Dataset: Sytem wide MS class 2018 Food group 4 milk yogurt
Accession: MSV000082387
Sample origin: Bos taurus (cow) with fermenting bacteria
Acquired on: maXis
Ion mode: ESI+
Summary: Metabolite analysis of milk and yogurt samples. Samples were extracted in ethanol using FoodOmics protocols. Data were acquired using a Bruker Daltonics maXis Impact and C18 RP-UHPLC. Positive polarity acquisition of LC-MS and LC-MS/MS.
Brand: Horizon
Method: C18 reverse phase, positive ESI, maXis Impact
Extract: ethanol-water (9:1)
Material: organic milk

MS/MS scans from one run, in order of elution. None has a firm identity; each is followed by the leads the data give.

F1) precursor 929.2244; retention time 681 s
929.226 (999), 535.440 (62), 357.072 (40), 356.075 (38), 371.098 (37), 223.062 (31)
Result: Likely siloxane background ion. This scan alone may not settle the call. Estimated probability 0.93.

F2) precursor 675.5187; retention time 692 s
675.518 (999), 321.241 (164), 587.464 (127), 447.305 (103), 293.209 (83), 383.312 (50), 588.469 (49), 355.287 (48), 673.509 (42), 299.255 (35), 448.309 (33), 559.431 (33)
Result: Tentative composition C39H72NaO7+.
Peaks:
- 293.209 C16H30NaO3+
- 383.312 C21H44NaO4+
- 447.305 C25H44NaO5+
- 559.431 C33H60NaO5+
- 675.518 C39H72NaO7+ (precursor)

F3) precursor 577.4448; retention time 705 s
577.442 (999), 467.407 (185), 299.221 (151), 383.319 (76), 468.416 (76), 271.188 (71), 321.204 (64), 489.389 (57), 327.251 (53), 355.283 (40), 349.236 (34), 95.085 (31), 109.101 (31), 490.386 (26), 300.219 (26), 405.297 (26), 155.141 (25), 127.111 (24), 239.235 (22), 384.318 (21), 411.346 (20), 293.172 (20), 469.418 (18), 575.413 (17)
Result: Tentative composition C33H62NaO6+.
Peaks:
- 95.085 C7H11+
- 109.101 C8H13+
- 127.111 C8H15O+
- 271.188 C13H28NaO4+
- 293.172 C15H26NaO4+
- 299.221 C17H31O4+
- 321.204 C17H30NaO4+
- 349.236 C19H34NaO4+
- 405.297 C23H42NaO4+
- 489.389 C29H54NaO4+
- 577.442 C33H62NaO6+ (precursor)

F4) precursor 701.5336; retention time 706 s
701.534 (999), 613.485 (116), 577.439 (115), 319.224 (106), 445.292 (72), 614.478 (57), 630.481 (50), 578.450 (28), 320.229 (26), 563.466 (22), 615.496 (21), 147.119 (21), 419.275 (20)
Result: Tentative composition C41H74NaO7+.
Peaks:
- 319.224 C18H32NaO3+
- 419.275 C23H40NaO5+
- 445.292 C25H42NaO5+
- 613.485 C39H65O5+
- 630.481 C37H67NaO6+•
- 701.534 C41H74NaO7+ (precursor)

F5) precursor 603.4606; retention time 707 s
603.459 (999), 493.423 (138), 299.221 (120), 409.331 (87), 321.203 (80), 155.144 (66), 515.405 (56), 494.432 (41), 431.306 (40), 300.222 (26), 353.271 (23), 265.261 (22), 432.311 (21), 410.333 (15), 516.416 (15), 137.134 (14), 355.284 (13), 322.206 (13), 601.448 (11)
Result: Tentative composition C35H64NaO6+.
Peaks:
- 299.221 C17H31O4+
- 321.203 C17H30NaO4+
- 355.284 C21H39O4+
- 409.331 C25H45O4+
- 515.405 C31H56NaO4+
- 603.459 C35H64NaO6+ (precursor)

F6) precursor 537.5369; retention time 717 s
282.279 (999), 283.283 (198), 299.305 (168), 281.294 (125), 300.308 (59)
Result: Tentatively N-[2-(hexadecanoylamino)ethyl]hexadecanamide, CCCCCCCCCCCCCCCC(=O)NCCNC(=O)CCCCCCCCCCCCCCC or a related isomer (C34H68N2O2, [M+H]+). Likely class: Fatty Acyls. Estimated probability 0.68.
Peaks:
- 281.294 C18H37N2+
- 282.279 C18H36NO+
- 299.305 C18H39N2O+
Chance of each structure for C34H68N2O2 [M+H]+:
- N-[2-(hexadecanoylamino)ethyl]hexadecanamide, CCCCCCCCCCCCCCCC(=O)NCCNC(=O)CCCCCCCCCCCCCCC, p=0.68
- not listed, p=0.32

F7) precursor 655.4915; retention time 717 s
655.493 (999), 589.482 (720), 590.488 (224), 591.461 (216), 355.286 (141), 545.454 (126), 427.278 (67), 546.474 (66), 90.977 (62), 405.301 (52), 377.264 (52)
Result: C39H68NaO6+; most likely C39H68O6 as [M+Na]+. No structure assigned. Likely class: Glycerolipids. Estimated probability 0.81.
Peaks:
- 355.286 C21H39O4+
- 377.264 C21H38NaO4+
- 405.301 C25H41O4+
- 655.493 C39H68NaO6+ (precursor)

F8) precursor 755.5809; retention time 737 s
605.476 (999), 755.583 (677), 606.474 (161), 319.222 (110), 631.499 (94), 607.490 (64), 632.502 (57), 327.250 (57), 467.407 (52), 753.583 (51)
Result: Tentative composition C45H80NaO7+.
Peaks:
- 327.250 C17H36NaO4+
- 755.583 C45H80NaO7+ (precursor)

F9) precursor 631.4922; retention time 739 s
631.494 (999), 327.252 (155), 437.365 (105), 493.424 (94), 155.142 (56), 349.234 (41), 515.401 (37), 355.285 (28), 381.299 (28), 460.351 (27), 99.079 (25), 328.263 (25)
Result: Tentative composition C37H68NaO6+.
Peaks:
- 99.079 C6H11O+
- 327.252 C19H35O4+
- 349.234 C19H34NaO4+
- 355.285 C21H39O4+
- 631.494 C37H68NaO6+ (precursor)

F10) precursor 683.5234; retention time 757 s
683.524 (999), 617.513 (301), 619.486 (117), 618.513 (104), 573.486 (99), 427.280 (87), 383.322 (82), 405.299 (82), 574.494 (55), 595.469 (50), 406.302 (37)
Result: Tentative composition C41H72NaO6+.
Peaks:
- 427.280 C25H40NaO4+
- 683.524 C41H72NaO6+ (precursor)

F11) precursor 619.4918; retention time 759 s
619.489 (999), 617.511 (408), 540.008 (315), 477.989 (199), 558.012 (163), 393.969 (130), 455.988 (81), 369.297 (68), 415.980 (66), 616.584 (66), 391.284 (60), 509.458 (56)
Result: Ion formula C36H68NaO6+; adduct and structure open. Some main peaks are unassigned, so the spectrum may be mixed.

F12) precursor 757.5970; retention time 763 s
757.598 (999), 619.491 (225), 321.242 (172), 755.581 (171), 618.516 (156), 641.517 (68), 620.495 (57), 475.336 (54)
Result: Tentative composition C45H82NaO7+.
Peaks:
- 321.242 C20H33O3+
- 757.598 C45H82NaO7+ (precursor)

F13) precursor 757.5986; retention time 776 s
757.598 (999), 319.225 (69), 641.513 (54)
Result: Tentative composition C45H82NaO7+.
Peaks:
- 641.513 C39H70NaO5+
- 757.598 C45H82NaO7+ (precursor)

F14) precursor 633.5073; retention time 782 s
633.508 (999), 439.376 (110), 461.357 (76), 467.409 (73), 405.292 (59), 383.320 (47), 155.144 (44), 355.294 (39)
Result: Ion formula C37H70NaO6+; adduct and structure open. This scan alone may not settle the call.

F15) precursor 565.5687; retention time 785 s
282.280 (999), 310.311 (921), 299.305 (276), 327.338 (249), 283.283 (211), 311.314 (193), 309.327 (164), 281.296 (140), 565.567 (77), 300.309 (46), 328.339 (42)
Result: Likely N-[2-(hexadecanoylamino)ethyl]octadecanamide, CCCCCCCCCCCCCCCCCC(=O)NCCNC(=O)CCCCCCCCCCCCCCC or a close isomer (C36H72N2O2, [M+H]+). Likely class: Fatty Acyls. Estimated probability 0.73.
Peaks:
- 281.296 C18H37N2+
- 282.280 C18H36NO+
- 299.305 C18H39N2O+
- 309.327 C20H41N2+
- 310.311 C20H40NO+
- 327.338 C20H43N2O+
- 565.567 C36H73N2O2+ (precursor)
Chance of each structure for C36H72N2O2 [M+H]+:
- N-[2-(hexadecanoylamino)ethyl]octadecanamide, CCCCCCCCCCCCCCCCCC(=O)NCCNC(=O)CCCCCCCCCCCCCCC, p=0.73
- not listed, p=0.27

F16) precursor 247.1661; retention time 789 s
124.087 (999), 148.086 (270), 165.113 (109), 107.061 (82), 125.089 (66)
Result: Tentative composition C12H19N6+. Estimated probability 0.74.
Peaks:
- 107.061 C6H7N2+
- 124.087 C6H10N3+
- 148.086 C8H10N3+
- 165.113 C8H13N4+

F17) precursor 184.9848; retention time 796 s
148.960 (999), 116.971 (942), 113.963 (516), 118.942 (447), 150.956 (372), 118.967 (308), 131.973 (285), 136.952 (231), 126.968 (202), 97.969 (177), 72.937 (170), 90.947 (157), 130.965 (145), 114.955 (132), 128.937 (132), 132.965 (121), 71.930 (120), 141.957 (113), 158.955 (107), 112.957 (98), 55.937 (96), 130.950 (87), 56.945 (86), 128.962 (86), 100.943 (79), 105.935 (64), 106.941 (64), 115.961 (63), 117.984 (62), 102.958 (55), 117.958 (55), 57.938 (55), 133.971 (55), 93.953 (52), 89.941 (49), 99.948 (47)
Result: Likely inorganic or metal-containing ion. Estimated probability 0.80.
